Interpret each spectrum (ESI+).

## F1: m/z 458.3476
high: 89.0598,121.0648 [C8H9O+],133.0860,165.0911 [C10H13O2+],315.1801 [C16H27O6+ (C9H21N lost)]
mid: 81.0701 [C6H9+],85.1013 [C6H13+],93.0699 [C7H9+],107.0855 [C8H11+],135.0805 [C9H11O+],147.0805 [C10H11O+],149.0962 [C10H13O+],177.1124,181.1224 [C11H17O2+],209.1173 [C12H17O3+],247.2055 [C17H27O+],291.2313,441.3212 [C25H45O6+ (NH3 lost)]
Annotation: [M+NH4]+ of C25H44O6; a weak lead is CCCCCCCCCc1ccc(OCCOCCOCCOCCOCCO)cc1 or something close to it. Class: Benzene and substituted derivatives. RT = 646 s.
Chance of each structure for C25H44O6 [M+NH4]+: 0.28 CCCCCCC(C)(C)c1ccc(OCCOCCOCCOCCOCCO)cc1; 0.14 CCCCCCCCCc1ccc(OCCOCCOCCOCCOCCO)cc1; 0.58 not listed

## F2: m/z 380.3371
high: 89.0598,133.0859,195.1227 [C8H19O5+ (C12H27N lost)],363.3106 [C20H43O5+ (NH3 lost)]
mid: 85.1013 [C6H13+],107.0703 [C4H11O3+],151.0965 [C6H15O4+],177.1122,380.3315
low: 257.2475
Annotation: Likely 3,6,9,12-Tetraoxatetracosan-1-ol, CCCCCCCCCCCCOCCOCCOCCOCCO or a close isomer (C20H42O5, [M+NH4]+). Class: Organooxygen compounds. RT = 654 s.
Chance of each structure for C20H42O5 [M+NH4]+: 0.83 3,6,9,12-Tetraoxatetracosan-1-ol, CCCCCCCCCCCCOCCOCCOCCOCCO; 0.06 2-[2-[2-[2-(3-methylundecoxy)ethoxy]ethoxy]ethoxy]ethanol, CCCCCCCCC(C)CCOCCOCCOCCOCCO; 0.11 not listed

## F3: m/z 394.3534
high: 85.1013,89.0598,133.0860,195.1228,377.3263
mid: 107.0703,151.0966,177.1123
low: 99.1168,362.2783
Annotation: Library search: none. No confident formula. Neutral losses: NH3 to 377.3263. Small ions: 151.0966 C6H15O4+, 133.0860 C6H13O3+, 107.0703 C4H11O3+, 89.0598 C4H9O2+, 85.1013 C6H13+. RT = 656 s

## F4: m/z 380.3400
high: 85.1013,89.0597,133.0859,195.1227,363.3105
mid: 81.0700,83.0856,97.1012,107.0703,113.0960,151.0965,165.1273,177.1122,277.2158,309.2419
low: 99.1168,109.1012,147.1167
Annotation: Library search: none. No confident formula. Small ions: 165.1273 C11H17O+, 151.0965 C6H15O4+, 133.0859 C6H13O3+, 113.0960 C7H13O+, 107.0703 C4H11O3+, 97.1012 C7H13+, 89.0597 C4H9O2+, 85.1013 C6H13+, 83.0856 C6H11+, 81.0700 C6H9+. RT = 639 s

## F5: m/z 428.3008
high: 81.0700 [C6H9+],85.0286 [C4H5O2+],93.0699 [C7H9+],95.0857 [C7H11+],107.0857 [C8H11+],109.1013 [C8H13+],111.0442 [C6H7O2+],121.0647 [C8H9O+],129.0547 [C6H9O3+],133.1010 [C10H13+],135.0807 [C9H11O+],147.0653 [C6H11O4+],153.0909 [C9H13O2+],181.1222 [C11H17O2+],257.2114 [C15H29O3+ (C8H13NO3 lost)],361.2746
mid: 135.1167 [C10H15+],226.2169 [C14H28NO+]
Annotation: Ion formula probably C23H42NO6+. RT = 658 s

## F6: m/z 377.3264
high: 89.0598,133.0861,195.1229 [C8H19O5+ (C13H26 lost)]
mid: 85.1013 [C6H13+],107.0705 [C4H11O3+],151.0965 [C6H15O4+],177.1125
low: 81.0700,95.0858,109.1012,187.1122,217.1719
Annotation: [M+H]+ of C21H44O5; a weak lead is 2-[2-[2-(2-tridecoxyethoxy)ethoxy]ethoxy]ethanol, CCCCCCCCCCCCCOCCOCCOCCOCCO or something close to it. Class: Organooxygen compounds. RT = 661 s.
Chance of each structure for C21H44O5 [M+H]+: 0.62 2-[2-[2-(2-tridecoxyethoxy)ethoxy]ethoxy]ethanol, CCCCCCCCCCCCCOCCOCCOCCOCCO; 0.38 not listed

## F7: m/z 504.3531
high: 95.0855 [C7H11+],113.0960 [C7H13O+],121.1011 [C9H13+],165.1274 [C11H17O+],277.2158 [C18H29O2+],295.2262 [C18H31O3+],309.2418 [C19H33O3+ (C7H17NO5 lost)]
mid: 81.0700 [C6H9+],85.1012 [C6H13+],93.0699 [C7H9+],99.0804 [C6H11O+],139.1117 [C9H15O+],147.1168 [C11H15+],149.0961 [C10H13O+],185.1173 [C10H17O3+],197.1535 [C12H21O2+],259.2054 [C18H27O+],291.2314
Annotation: Ion C26H50NO8+, likely [M+NH4]+ of C26H46O8; structure open. RT = 639 s

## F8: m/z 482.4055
high: 89.0598,133.0861,283.1751 [C12H27O7+ (C13H29N lost)]
mid: 85.1014 [C6H13+],177.1124,465.3790 [C25H53O7+ (NH3 lost)]
low: 117.0911,183.2111 [C13H27+],195.1230 [C8H19O5+],239.1490 [C10H23O6+],447.3484
Annotation: Ion C25H56NO7+, likely [M+NH4]+ of C25H52O7; structure open. Class: Organooxygen compounds. RT = 660 s.
Chance of each structure for C25H52O7 [M+NH4]+: 0.27 CCCCCCCCCCCCCOCCOCCOCCOCCOCCOCCO; 0.08 CCCCCCCCCCCC(C)OCCOCCOCCOCCOCCOCCO (in silico); 0.65 not listed

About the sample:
Source given for the study: environmental samples
MS platform: Q Exactive
Setting: coral reef, Moorea
Extract: solid-phase extraction (PPL)
Material: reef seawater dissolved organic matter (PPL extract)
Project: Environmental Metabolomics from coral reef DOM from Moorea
Tags: DOM, Coral Reef, Moorea, Diossolved Organic Matter, Environmental Metabolomics
